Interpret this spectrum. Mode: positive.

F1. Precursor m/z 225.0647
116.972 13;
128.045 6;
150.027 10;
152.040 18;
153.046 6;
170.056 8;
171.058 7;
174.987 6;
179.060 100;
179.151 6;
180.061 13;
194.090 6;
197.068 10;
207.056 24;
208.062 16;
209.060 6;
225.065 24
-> Likely phenazine-1-carboxylic acid, O=C(O)c1cccc2nc3ccccc3nc12 (C13H8N2O2, [M+H]+). This scan alone may not settle the call. (p = 0.71). Retention time: 2.7 min.
Chance of each structure for C13H8N2O2 [M+H]+: phenazine-1-carboxylic acid, O=C(O)c1cccc2nc3ccccc3nc12: 0.71; not listed: 0.29
Peaks: 179.060 C12H7N2+; 207.056 C13H7N2O+; 225.065 C13H9N2O2+ (precursor)

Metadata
Organism or sample type: Pseudomonas aeruginosa
Mass spectrometer: microTOF LC
Genotype: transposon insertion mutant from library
Strain: PA14
Extract: ethyl acetate/methanol
Title: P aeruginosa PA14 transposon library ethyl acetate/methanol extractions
